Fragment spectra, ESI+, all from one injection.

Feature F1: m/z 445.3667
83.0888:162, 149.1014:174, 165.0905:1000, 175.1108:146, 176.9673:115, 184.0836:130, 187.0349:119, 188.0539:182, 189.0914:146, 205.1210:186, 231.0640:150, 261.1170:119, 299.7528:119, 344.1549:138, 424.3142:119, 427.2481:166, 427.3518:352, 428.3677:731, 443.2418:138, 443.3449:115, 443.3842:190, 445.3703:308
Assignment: Ion formula C29H49O3+; adduct and structure open. tR 669 s.

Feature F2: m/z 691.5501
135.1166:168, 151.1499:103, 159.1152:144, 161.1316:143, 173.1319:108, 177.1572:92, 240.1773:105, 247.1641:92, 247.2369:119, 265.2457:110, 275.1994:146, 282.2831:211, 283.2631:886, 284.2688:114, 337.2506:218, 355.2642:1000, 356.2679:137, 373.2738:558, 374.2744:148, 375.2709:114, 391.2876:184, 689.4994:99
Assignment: Ion formula C42H75O7+; adduct and structure open. tR 670 s.

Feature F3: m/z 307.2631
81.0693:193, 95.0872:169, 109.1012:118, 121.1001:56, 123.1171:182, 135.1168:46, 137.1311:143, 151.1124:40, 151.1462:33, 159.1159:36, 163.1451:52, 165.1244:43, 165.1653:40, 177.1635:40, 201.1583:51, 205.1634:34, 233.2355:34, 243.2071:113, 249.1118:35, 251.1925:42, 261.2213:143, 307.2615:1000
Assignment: Ion formula C20H35O2+; adduct and structure open. A better scan would help confirm this. tR 670 s.

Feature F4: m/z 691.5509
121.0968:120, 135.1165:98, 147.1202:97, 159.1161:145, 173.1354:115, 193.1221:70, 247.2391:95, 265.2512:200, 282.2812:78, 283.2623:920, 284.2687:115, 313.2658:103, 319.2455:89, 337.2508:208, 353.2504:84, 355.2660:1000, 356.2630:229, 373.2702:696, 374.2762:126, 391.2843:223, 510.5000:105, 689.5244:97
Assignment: Best ion formula, uncertain: C42H75O7+. A better scan would help confirm this. tR 671 s.

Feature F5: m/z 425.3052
81.0706:513 = C6H9+, 93.0685:201, 95.0857:484 = C7H11+, 109.1015:281 = C8H13+, 121.0996:536, 123.1167:381 = C9H15+, 135.1164:401 = C10H15+, 137.1328:433 = C10H17+, 149.1328:373 = C11H17+, 161.1321:155 = C12H17+, 163.1474:252 = C12H19+, 167.0699:1000 = C9H11O3+, 177.1611:264, 179.0649:186, 205.1924:172, 233.1163:321 = C14H17O3+, 245.2326:181, 275.1652:301, 289.1773:206, 343.2262:221 = C22H31O3+ (C6H10 lost), 423.3646:192, 425.3067:679 = precursor
Assignment: Best ion formula, uncertain: C28H41O3+. Confidence 0.89. tR 671 s.

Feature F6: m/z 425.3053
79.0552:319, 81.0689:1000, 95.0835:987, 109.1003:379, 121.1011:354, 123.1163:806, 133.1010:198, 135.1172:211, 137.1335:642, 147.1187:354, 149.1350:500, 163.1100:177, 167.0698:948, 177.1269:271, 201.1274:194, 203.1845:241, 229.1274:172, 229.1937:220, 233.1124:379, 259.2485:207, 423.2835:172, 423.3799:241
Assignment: Best ion formula, uncertain: C28H41O3+. tR 672 s.

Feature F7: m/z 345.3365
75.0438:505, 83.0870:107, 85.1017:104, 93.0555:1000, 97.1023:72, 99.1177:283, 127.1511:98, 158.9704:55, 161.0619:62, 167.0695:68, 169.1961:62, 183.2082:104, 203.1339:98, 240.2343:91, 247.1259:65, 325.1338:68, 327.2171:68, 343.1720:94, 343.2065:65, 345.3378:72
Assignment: Ion formula C21H45O3+; adduct and structure open. A better scan would help confirm this. tR 673 s.

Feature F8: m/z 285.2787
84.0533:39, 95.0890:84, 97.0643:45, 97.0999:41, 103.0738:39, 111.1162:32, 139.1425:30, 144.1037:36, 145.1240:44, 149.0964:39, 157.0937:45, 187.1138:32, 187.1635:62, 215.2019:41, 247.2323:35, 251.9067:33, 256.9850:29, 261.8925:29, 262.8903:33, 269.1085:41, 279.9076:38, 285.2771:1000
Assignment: Best ion formula, uncertain: C18H37O2+. tR 675 s.

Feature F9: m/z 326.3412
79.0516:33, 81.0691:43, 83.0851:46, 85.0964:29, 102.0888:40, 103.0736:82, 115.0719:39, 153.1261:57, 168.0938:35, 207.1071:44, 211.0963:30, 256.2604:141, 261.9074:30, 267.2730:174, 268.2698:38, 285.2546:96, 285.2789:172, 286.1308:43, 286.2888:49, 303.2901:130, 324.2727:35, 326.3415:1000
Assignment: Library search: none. No formula scored well. By mass alone: 83.0851 C6H11+. tR 676 s.

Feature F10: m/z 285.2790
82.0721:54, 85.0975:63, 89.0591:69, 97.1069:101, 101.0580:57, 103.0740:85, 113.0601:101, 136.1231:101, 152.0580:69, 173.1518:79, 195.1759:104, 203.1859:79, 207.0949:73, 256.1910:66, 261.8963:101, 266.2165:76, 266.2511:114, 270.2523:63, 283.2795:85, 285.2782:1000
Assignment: Ion formula C18H37O2+; adduct and structure open. A better scan would help confirm this. tR 677 s.

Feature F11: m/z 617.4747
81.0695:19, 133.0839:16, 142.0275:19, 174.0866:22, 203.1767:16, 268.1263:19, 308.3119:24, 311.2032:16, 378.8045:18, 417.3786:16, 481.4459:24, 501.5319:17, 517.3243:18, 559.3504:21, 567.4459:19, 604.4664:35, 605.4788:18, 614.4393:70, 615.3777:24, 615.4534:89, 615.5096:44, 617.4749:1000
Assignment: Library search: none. No formula scored well. By mass alone: 174.0866 C6H12N3O3+, 81.0695 C6H9+. tR 677 s.

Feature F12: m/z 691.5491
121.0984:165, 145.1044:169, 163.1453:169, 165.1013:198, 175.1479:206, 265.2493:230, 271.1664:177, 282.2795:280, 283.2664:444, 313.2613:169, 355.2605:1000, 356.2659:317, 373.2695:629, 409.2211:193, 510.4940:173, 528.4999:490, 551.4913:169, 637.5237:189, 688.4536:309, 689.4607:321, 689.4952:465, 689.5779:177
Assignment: Best ion formula, uncertain: C42H75O7+. A better scan would help confirm this. Much of the strong signal is not assigned to this ion. tR 678 s.

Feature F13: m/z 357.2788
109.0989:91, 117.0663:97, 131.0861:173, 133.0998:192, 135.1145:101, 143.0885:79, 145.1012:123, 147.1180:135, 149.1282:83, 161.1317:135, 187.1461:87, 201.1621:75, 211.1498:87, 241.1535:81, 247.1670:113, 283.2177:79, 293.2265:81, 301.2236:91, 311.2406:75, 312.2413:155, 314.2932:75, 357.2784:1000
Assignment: Best ion formula, uncertain: C24H37O2+. tR 680 s.

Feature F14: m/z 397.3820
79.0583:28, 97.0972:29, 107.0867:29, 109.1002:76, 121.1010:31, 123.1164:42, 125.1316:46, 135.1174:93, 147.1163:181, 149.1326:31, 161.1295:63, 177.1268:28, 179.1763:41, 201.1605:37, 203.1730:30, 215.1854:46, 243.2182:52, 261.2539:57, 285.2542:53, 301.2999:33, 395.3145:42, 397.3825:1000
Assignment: Best ion formula, uncertain: C29H49+. tR 682 s.

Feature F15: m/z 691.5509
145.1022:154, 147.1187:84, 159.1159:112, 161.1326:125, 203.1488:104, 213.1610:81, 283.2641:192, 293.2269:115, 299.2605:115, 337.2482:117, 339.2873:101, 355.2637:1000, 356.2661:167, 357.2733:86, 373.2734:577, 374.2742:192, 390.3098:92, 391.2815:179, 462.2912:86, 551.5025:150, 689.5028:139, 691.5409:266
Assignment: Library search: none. No formula scored well. By mass alone: 161.1326 C12H17+. tR 683 s.

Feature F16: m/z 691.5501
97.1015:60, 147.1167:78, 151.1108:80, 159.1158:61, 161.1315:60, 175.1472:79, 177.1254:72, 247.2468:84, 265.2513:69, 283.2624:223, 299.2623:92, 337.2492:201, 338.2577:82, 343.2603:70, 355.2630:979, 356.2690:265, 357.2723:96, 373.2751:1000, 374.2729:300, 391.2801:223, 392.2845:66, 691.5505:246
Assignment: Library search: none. No formula scored well. By mass alone: 147.1167 C11H15+, 97.1015 C7H13+. tR 684 s.

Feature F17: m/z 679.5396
252.2692:61, 294.2817:47, 312.2846:40, 439.2033:61, 495.2676:52, 520.5002:90, 521.5198:54, 536.5007:124, 537.5065:115, 538.5189:1000 = C34H68NO3+, 539.5212:378, 540.5411:42, 551.3258:92, 607.3828:49, 608.3734:41, 663.4413:95, 664.4648:55, 677.4185:57, 677.5137:114, 679.5433:238 = precursor
Assignment: Probably PE-Cer 34:0;O3, C36H75N2O7P, as [M+H]+. A better scan would help confirm this. Confidence 0.79. tR 684 s.

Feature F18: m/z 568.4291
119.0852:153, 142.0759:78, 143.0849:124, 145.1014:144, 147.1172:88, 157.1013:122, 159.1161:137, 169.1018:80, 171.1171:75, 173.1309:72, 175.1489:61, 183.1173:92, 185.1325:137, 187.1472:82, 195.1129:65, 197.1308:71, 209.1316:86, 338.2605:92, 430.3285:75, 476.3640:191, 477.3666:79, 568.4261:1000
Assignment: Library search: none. No formula scored well. By mass alone: 171.1171 C13H15+, 159.1161 C12H15+, 157.1013 C12H13+, 145.1014 C11H13+, 143.0849 C11H11+, 119.0852 C9H11+. tR 687 s.

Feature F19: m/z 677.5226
267.2888:41, 270.2811:42, 284.2954:74 = C18H38NO+, 308.2932:119 = C20H38NO+, 326.3035:63, 355.2666:53, 356.2660:92, 520.5073:54 = C34H66NO2+, 536.5038:1000 = C34H66NO3+, 537.5064:351, 538.5193:479 = C34H68NO3+, 539.5239:154, 608.4015:41, 677.5220:397 = precursor
Assignment: Tentatively the lipid PE-Cer 34:1;O3 (C36H73N2O7P, [M+H]+). Confidence 0.59. tR 688 s.

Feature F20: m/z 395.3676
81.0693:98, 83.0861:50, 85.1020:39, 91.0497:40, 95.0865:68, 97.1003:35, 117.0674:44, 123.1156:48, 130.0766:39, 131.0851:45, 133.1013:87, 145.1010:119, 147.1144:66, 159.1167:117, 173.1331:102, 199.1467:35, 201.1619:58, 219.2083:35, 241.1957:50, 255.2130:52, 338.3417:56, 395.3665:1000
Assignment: Best ion formula, uncertain: C29H47+. tR 692 s.

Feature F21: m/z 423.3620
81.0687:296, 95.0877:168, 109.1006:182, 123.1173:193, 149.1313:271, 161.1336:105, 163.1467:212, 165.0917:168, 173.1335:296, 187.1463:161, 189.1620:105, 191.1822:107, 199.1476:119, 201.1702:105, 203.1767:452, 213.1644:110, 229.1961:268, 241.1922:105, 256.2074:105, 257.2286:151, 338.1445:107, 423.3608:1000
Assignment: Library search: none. No formula scored well. By mass alone: 109.1006 C8H13+. tR 693 s.

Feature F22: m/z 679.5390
266.2847:74 = C18H36N+, 308.2929:76, 326.3014:73, 338.3380:65, 383.1444:86, 439.2047:171, 495.2646:138, 496.2710:64, 520.5133:78, 536.4099:51, 536.5043:1000 = C34H66NO3+, 537.4620:82 = C30H66O5P+, 537.5120:420, 538.5215:972, 539.5251:258, 551.3328:169, 607.3920:109, 663.4518:167, 664.4660:83, 677.4121:108, 677.5239:437, 679.5347:396 = precursor
Assignment: Probably PE-Cer 34:0;O3, C36H75N2O7P, as [M+H]+. Confidence 0.87. tR 693 s.

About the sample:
Source: Mus musculus
Instrument: Bruker impact HD (Q-TOF)
Time: embryonic day 15.5
Project: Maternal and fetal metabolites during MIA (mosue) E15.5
